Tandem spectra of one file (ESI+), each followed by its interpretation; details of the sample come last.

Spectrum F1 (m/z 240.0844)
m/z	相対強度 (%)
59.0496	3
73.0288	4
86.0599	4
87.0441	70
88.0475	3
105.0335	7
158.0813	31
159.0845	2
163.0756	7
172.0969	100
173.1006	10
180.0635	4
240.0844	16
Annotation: C9H15NNaO5+; most likely C9H15NO5 as [M+Na]+. No structure assigned. Another ion of the same compound would help confirm this. (p = 0.77). tR 225 s.
Peaks:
73.0288: C3H5O2+
87.0441: C4H7O2+
105.0335: C7H5O+
158.0813: C7H12NO3+ loss of C2H3NaO2
172.0969: C8H14NO3+ loss of CHNaO2
240.0844: C9H15NNaO5+ precursor

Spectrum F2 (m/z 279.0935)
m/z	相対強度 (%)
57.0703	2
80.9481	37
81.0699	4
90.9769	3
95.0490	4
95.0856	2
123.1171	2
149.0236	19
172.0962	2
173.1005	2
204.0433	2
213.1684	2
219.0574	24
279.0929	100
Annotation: The ion is C18H16OP+. tR 225 s.

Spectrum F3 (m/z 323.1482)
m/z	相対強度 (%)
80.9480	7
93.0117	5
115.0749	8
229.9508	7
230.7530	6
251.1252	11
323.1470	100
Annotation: Ion formula probably C15H24NaO6+. Another ion of the same compound would help confirm this. tR 225 s.

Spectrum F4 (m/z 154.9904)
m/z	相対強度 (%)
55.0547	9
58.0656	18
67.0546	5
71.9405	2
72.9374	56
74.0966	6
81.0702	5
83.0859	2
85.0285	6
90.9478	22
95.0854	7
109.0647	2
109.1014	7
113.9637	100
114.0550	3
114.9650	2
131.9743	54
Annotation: Reads as inorganic or metal-containing ion. (p = 0.80). tR 226 s.

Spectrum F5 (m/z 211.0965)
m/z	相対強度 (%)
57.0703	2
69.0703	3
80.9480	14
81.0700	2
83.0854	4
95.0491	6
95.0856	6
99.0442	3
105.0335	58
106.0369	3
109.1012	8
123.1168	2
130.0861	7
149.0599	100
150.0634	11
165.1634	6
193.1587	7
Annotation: [M+H]+ of C11H14O4; a weak lead is 2-(2-Hydroxyethoxy)ethyl benzoate, O=C(OCCOCCO)c1ccccc1 or something close to it. (p = 0.52). tR 227 s.
Candidates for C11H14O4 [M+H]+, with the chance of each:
2-(2-Hydroxyethoxy)ethyl benzoate, O=C(OCCOCCO)c1ccccc1 0.42
other 0.58
Peaks:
83.0854: C6H11+
95.0491: C6H7O+
95.0856: C7H11+
105.0335: C7H5O+
109.1012: C8H13+
149.0599: C9H9O2+ loss of C2H6O2

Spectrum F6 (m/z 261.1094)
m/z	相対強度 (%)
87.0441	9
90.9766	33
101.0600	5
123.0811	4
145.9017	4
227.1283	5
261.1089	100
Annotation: Ion formula probably C13H18NaO4+. Another ion of the same compound would help confirm this. tR 229 s.

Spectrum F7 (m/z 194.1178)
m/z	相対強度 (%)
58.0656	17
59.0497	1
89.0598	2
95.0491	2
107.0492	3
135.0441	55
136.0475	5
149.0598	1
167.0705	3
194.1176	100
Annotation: [M]+ of C11H16NO2; a weak lead is (4-carboxyphenyl)methyl-trimethylazanium, C[N+](C)(C)Cc1ccc(C(=O)O)cc1 or something close to it. (p = 0.52). tR 230 s.
Candidates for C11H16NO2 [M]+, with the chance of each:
(4-carboxyphenyl)methyl-trimethylazanium, C[N+](C)(C)Cc1ccc(C(=O)O)cc1 0.39
(3-carboxyphenyl)methyl-trimethylazanium, C[N+](C)(C)Cc1cccc(C(=O)O)c1 0.06
other 0.55
Peaks:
58.0656: C3H8N+
107.0492: C7H7O+ loss of C4H9NO
135.0441: C8H7O2+ loss of C3H9N
194.1176: C11H16NO2+ precursor

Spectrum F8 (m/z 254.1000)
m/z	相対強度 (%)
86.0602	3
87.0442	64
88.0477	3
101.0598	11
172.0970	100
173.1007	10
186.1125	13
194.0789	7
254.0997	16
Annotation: [M+Na]+ of C10H17NO5; best candidate, uncertain: 2-[acetyl(2-acetyloxyethyl)amino]ethyl acetate, CC(=O)OCCN(CCOC(C)=O)C(C)=O. (p = 0.65). tR 231 s.
Candidates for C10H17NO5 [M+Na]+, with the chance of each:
2-[acetyl(2-acetyloxyethyl)amino]ethyl acetate, CC(=O)OCCN(CCOC(C)=O)C(C)=O 0.65
other 0.35
Peaks:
87.0442: C4H7O2+
101.0598: C5H9O2+
172.0970: C8H14NO3+ loss of C2H3NaO2
186.1125: C9H16NO3+ loss of CHNaO2
194.0789: C8H13NNaO3+ loss of C2H4O2
254.0997: C10H17NNaO5+ precursor

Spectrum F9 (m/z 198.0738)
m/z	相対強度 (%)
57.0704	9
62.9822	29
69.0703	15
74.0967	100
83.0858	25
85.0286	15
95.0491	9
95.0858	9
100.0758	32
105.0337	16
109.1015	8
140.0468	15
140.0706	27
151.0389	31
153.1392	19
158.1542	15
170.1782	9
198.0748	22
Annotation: By mass alone: 85.0286 C4H5O2+, 74.0967 C4H12N+, 69.0703 C5H9+, 57.0704 C4H9+. tR 232 s.

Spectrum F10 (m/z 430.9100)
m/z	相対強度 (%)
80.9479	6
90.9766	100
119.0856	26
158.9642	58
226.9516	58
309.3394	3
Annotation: Reads as inorganic or metal-containing ion. (p = 0.80). tR 232 s.

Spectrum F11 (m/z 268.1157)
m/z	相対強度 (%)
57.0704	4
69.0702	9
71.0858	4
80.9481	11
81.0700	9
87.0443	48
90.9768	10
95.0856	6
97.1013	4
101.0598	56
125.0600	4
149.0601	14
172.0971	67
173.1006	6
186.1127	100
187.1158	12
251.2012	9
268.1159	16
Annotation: By mass alone: 95.0856 C7H11+, 87.0443 C4H7O2+, 81.0700 C6H9+, 69.0702 C5H9+. tR 233 s.

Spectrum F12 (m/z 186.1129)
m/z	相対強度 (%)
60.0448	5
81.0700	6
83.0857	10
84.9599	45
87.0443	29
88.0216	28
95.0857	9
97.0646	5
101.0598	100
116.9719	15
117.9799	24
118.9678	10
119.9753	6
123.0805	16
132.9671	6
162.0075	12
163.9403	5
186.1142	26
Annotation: Ion formula probably C9H16NO3+. (p = 0.76). tR 233 s.
Peaks:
60.0448: C2H6NO+
81.0700: C6H9+
83.0857: C6H11+
87.0443: C4H7O2+ loss of C5H9NO
95.0857: C7H11+ loss of C2H5NO3
97.0646: C6H9O+ loss of C3H7NO2
101.0598: C5H9O2+ loss of C4H7NO
123.0805: C8H11O+ loss of CH5NO2
186.1142: C9H16NO3+ precursor

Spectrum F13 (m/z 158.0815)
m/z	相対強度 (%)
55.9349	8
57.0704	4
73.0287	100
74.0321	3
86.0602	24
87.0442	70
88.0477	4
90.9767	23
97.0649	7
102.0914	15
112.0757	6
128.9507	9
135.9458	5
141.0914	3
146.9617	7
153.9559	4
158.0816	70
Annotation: Ion formula probably C7H12NO3+. (p = 0.81). tR 233 s.
Peaks:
73.0287: C3H5O2+ loss of C4H7NO
86.0602: C4H8NO+ loss of C3H4O2
87.0442: C4H7O2+ loss of C3H5NO
97.0649: C6H9O+ loss of CH3NO2
102.0914: C5H12NO+ loss of C2O2
112.0757: C6H10NO+ loss of CH2O2
158.0816: C7H12NO3+ precursor

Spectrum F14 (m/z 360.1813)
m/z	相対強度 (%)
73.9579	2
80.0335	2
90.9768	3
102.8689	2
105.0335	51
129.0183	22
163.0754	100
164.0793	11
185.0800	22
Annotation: [M+NH4]+ of C20H22O5; best candidate, uncertain: Di(propylene glycol) dibenzoate, CC(COCC(C)OC(=O)c1ccccc1)OC(=O)c1ccccc1. Likely class: Benzene and substituted derivatives. (p = 0.61). tR 234 s.
Candidates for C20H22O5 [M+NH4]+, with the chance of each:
Di(propylene glycol) dibenzoate, CC(COCC(C)OC(=O)c1ccccc1)OC(=O)c1ccccc1 0.61
2-(2-benzoyloxypropoxy)propyl benzoate, CC(COC(=O)c1ccccc1)OCC(C)OC(=O)c1ccccc1 0.14
2-(1-benzoyloxypropan-2-yloxy)propyl benzoate, CC(COC(=O)c1ccccc1)OC(C)COC(=O)c1ccccc1 0.06
3-(3-benzoyloxypropoxy)propyl benzoate, O=C(OCCCOCCCOC(=O)c1ccccc1)c1ccccc1 0.04
other 0.15
Peaks:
105.0335: C7H5O+
129.0183: C5H5O4+
163.0754: C10H11O2+
185.0800: C9H13O4+

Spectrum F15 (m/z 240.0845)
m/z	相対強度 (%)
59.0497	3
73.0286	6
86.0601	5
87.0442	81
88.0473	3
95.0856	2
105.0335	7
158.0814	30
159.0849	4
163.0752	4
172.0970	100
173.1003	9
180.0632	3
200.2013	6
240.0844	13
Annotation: C9H15NNaO5+; most likely C9H15NO5 as [M+Na]+. No structure assigned. Another ion of the same compound would help confirm this. (p = 0.77). tR 235 s.
Peaks:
73.0286: C3H5O2+
86.0601: C4H8NO+
87.0442: C4H7O2+
105.0335: C7H5O+
158.0814: C7H12NO3+ loss of C2H3NaO2
172.0970: C8H14NO3+ loss of CHNaO2
240.0844: C9H15NNaO5+ precursor

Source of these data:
Acquired on: Q Exactive
Sample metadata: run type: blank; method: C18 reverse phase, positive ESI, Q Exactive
